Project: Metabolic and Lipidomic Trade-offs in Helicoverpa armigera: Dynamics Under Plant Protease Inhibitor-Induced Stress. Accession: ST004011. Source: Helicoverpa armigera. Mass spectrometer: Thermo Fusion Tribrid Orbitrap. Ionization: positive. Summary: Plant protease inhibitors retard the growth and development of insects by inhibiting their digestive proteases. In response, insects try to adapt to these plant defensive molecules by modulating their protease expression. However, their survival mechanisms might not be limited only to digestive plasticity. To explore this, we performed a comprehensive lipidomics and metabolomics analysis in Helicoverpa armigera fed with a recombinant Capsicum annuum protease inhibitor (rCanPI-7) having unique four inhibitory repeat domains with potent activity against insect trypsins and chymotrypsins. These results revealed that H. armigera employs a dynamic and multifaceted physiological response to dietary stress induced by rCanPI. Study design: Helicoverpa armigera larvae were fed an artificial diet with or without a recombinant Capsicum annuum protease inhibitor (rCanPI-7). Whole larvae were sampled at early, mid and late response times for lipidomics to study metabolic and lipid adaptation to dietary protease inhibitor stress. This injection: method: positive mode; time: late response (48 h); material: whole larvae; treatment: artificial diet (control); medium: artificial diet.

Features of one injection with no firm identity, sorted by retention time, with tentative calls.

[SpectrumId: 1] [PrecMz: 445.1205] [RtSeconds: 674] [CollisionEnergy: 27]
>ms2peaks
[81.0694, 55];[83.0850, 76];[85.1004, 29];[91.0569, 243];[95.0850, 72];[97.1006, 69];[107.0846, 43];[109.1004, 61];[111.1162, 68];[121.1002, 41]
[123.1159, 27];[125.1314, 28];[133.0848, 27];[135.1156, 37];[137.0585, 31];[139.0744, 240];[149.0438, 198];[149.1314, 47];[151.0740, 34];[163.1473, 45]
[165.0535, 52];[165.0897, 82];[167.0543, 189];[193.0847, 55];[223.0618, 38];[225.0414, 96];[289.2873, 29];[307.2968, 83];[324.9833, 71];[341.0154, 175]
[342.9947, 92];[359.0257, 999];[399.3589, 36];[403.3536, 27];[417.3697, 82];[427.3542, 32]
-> Tentative composition C20H26KN2O5S+.

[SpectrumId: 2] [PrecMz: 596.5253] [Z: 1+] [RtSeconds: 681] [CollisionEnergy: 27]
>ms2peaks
[81.0695, 236] <C6H9+>;[83.0852, 130] <C6H11+>;[93.0694, 92] <C7H9+>;[95.0851, 208] <C7H11+>;[97.1006, 324] <C7H13+>;[99.0800, 111] <C6H11O+>;[107.0849, 124] <C8H11+>;[109.1006, 138] <C8H13+>;[119.0850, 89] <C9H11+>;[121.1004, 94] <C9H13+>
[123.1161, 154] <C9H15+>;[125.0953, 562] <C8H13O+>;[133.1003, 102] <C10H13+>;[135.1160, 187] <C10H15+>;[137.1315, 64] <C10H17+>;[141.1264, 61] <C9H17O+>;[147.1159, 93] <C11H15+>;[149.1315, 90] <C11H17+>;[151.1108, 190] <C10H15O+>;[153.0898, 76] <C9H13O2+>
[161.1314, 236] <C12H17+>;[163.1106, 75] <C11H15O+>;[163.1470, 56] <C12H19+>;[171.1004, 324] <C9H15O3+>;[173.1313, 78] <C13H17+>;[179.1417, 171] <C12H19O+>;[189.1109, 711] <C9H17O4+>;[195.1365, 91] <C12H19O2+>;[241.1935, 83] <C18H25+>;[243.2090, 60] <C18H27+>
[259.2045, 132] <C18H27O+>;[261.2196, 80] <C18H29O+>;[277.2141, 999] <C18H29O2+>;[279.2298, 573] <C18H31O2+>;[295.2245, 223] <C18H31O3+>;[297.2406, 92] <C18H33O3+>
-> Tentative composition C36H70NO5+. The call may need more than this one scan.

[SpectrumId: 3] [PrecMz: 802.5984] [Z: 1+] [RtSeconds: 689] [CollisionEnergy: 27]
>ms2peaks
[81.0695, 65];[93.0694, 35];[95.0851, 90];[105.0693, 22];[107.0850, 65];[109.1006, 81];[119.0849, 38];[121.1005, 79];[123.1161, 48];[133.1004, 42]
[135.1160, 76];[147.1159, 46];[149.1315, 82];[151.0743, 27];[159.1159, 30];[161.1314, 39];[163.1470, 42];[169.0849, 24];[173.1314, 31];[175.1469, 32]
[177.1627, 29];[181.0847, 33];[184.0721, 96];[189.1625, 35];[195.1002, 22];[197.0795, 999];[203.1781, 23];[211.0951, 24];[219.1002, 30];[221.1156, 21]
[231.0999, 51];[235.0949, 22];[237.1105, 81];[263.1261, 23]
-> Fragments with one fitting formula: 149.1315 C11H17+, 135.1160 C10H15+, 121.1005 C9H13+, 109.1006 C8H13+, 107.0850 C8H11+, 95.0851 C7H11+, 81.0695 C6H9+.

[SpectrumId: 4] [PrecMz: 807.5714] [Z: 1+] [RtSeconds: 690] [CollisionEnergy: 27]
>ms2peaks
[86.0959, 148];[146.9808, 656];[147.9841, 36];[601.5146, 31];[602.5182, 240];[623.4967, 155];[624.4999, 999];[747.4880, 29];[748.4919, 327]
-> A weak lead: PC O-36:4;O, C44H82NO8P, [M+Na]+. What was isolated is the M+1 isotope of that ion.

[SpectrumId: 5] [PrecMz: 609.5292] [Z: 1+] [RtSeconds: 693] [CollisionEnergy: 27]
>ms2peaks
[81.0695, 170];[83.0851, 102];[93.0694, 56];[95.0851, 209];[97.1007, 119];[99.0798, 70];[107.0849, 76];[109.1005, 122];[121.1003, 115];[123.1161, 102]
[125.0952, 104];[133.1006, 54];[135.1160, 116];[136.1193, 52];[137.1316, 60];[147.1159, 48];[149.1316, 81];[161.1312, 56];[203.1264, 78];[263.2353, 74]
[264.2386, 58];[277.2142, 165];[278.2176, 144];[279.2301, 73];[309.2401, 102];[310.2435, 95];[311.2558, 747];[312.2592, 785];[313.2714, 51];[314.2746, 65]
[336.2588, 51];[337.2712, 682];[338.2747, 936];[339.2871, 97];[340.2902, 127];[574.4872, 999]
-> Tentative composition C37H70NO5+. What was isolated is the M+1 isotope of that ion.

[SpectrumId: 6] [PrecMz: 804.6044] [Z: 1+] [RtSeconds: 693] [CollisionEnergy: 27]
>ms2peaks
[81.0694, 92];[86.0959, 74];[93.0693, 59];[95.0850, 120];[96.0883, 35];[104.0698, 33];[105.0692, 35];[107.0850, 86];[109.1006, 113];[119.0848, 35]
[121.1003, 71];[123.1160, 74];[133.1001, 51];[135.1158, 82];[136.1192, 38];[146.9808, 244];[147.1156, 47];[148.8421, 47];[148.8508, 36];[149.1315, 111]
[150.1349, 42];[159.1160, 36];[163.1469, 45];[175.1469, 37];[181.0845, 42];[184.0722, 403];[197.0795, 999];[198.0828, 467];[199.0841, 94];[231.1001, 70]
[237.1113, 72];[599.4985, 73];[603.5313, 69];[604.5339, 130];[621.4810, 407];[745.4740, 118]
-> Fragments with one fitting formula: 149.1315 C11H17+, 135.1158 C10H15+, 133.1001 C10H13+, 123.1160 C9H15+, 121.1003 C9H13+, 109.1006 C8H13+, 107.0850 C8H11+, 95.0850 C7H11+, 93.0693 C7H9+, 86.0959 C5H12N+, 81.0694 C6H9+.

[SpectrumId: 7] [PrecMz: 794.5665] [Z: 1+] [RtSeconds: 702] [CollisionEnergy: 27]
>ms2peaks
[81.0695, 39];[86.0959, 169] <C5H12N+>;[95.0850, 45] <C7H11+>;[109.1005, 33];[119.0847, 32];[121.1004, 36];[133.1004, 21];[146.9807, 687] <C2H5NaO4P+>;[147.1158, 42] <C11H15+>;[159.1156, 31]
[161.1311, 29];[184.0719, 203];[189.1623, 21];[201.1626, 21];[437.3390, 21];[465.2341, 33];[589.5148, 263];[605.5449, 46];[611.4965, 999];[653.5435, 54] <C41H74NaO4+ loss of C2H8NO4P>
[735.4882, 351] <C40H73NaO8P+ loss of C3H9N>;[794.5640, 349] <C43H82NNaO8P+ (precursor)>
-> Tentative composition C43H82NNaO8P+. Class: Glycerophospholipids.

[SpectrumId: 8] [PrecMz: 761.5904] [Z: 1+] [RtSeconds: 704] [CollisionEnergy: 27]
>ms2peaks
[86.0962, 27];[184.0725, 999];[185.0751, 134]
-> Probably PC 34:1, C42H82NO8P, as [M+H]+. What was isolated is the M+1 isotope of that ion.

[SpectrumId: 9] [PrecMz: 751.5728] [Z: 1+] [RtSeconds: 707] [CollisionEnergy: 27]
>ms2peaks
[86.0960, 98] <C5H12N+>;[133.1001, 21];[146.9807, 66] <C2H5NaO4P+>;[164.0072, 35];[184.0720, 999];[185.0755, 242];[186.0761, 100];[568.5023, 685] <C36H67NNaO2+ loss of C5H14NO4P>;[588.5396, 38];[610.5196, 27]
[692.4938, 449] <C38H72NNaO6P+ loss of C3H9N>;[708.4971, 66];[751.5659, 92] <C41H81N2NaO6P+ (precursor)>
-> Ion formula C41H81N2NaO6P+; adduct and structure open. Class: Sphingolipids. This scan alone may not settle the call.

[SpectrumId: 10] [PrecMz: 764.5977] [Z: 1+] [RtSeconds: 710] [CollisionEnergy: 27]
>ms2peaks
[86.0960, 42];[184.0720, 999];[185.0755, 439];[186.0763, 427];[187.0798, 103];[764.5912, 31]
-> A weak lead: PC 34:0, C42H84NO8P, [M+H]+. What was isolated is the M+2 isotope of that ion.

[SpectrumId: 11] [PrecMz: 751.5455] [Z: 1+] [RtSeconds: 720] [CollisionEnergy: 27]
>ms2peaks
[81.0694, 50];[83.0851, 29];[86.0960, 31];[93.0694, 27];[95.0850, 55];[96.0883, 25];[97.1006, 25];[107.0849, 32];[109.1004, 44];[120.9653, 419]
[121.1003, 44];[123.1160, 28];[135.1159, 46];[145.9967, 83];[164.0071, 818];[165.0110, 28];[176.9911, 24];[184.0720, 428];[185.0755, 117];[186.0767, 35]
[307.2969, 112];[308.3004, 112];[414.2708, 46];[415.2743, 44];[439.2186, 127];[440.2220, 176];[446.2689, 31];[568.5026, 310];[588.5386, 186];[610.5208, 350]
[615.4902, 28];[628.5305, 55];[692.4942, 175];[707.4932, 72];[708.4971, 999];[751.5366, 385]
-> Tentative composition C41H78NNaO7P+. What was isolated is the M+1 isotope of that ion.

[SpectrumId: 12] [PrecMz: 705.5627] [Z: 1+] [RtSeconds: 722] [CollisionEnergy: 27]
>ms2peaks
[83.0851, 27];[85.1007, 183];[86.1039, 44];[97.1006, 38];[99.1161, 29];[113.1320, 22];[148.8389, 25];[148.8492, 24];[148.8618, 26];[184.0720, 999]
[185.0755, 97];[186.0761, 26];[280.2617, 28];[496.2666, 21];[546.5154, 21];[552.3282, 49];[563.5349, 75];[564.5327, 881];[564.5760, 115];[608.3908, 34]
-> [M+H]+ of PE O-34:1, C39H78NO7P. What was isolated is the M+1 isotope of that ion.

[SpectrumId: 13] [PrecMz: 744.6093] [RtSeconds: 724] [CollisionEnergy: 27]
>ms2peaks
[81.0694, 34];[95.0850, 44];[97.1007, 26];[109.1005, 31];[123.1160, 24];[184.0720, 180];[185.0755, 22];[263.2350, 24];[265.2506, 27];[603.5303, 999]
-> Tentative composition C42H84N2O6P+. What was isolated is the M+1 isotope of that ion. The spectrum may be mixed.

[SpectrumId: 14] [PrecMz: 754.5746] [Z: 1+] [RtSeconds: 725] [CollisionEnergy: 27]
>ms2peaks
[81.0694, 97] <C6H9+>;[83.0851, 33];[86.0959, 54] <C5H12N+>;[93.0694, 45] <C7H9+>;[95.0850, 117] <C7H11+>;[97.0643, 23];[97.1006, 40] <C7H13+>;[107.0849, 38];[109.1005, 71] <C8H13+>;[119.0848, 28]
[121.1004, 61] <C9H13+>;[123.1161, 43] <C9H15+>;[133.1004, 36];[135.1160, 43] <C10H15+>;[146.9809, 53];[147.1158, 27];[149.1314, 27];[161.1314, 26];[164.0071, 22];[263.2346, 28]
[320.3287, 71] <C22H42N+>;[322.3444, 55] <C22H44N+>;[333.3138, 22];[335.2555, 679] <C21H35O3+>;[335.3286, 42] <C23H43O+>;[337.2711, 999] <C21H37O3+>;[418.3049, 269] <C22H45NO4P+>;[420.3205, 204] <C22H47NO4P+>;[570.5180, 86];[571.5213, 548] <C42H67+ loss of CH14NO7P>
[591.5585, 21];[613.5501, 66] <C41H73O3+ loss of C2H8NO4P>;[694.5087, 34];[695.5131, 409];[711.5162, 50]
-> A weak lead: PE O-38:4, C43H80NO7P, [M+H]+.

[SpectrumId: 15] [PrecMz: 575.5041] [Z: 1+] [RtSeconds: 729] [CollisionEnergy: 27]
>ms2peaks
[81.0695, 183] <C6H9+>;[83.0850, 100] <C6H11+>;[85.1007, 73] <C6H13+>;[91.0536, 13] <C7H7+>;[93.0691, 37] <C7H9+>;[95.0850, 257] <C7H11+>;[97.1007, 73] <C7H13+>;[105.0691, 13] <C8H9+>;[107.0847, 30] <C8H11+>;[109.1005, 182] <C8H13+>
[111.1162, 20] <C8H15+>;[119.0848, 21] <C9H11+>;[121.1005, 71] <C9H13+>;[123.1160, 143] <C9H15+>;[125.1314, 20] <C9H17+>;[133.0999, 27] <C10H13+>;[135.1160, 49] <C10H15+>;[137.1316, 68] <C10H17+>;[147.1155, 30] <C11H15+>;[149.1314, 47] <C11H17+>
[151.1467, 28] <C11H19+>;[161.1310, 38] <C12H17+>;[163.1473, 54] <C12H19+>;[165.1624, 15] <C12H21+>;[175.1466, 33] <C13H19+>;[177.1623, 19] <C13H21+>;[189.1621, 20] <C14H21+>;[221.2244, 16] <C16H29+>;[239.2351, 82] <C16H31O+>;[245.2250, 85] <C18H29+>
[263.2348, 141] <C18H31O+>;[283.2609, 30] <C18H35O2+>;[284.2638, 19];[313.2713, 85] <C19H37O3+>;[319.2600, 28] <C21H35O2+>;[575.4993, 999] <C37H67O4+ (precursor)>
-> Ion formula C37H67O4+; adduct and structure open. Class: Glycerolipids. This scan alone may not settle the call.

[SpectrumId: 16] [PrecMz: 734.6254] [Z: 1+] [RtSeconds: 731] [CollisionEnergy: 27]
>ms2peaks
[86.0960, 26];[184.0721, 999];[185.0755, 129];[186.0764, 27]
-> [M+H]+ of SM 36:0;O2, C41H85N2O6P. What was isolated is the M+1 isotope of that ion.
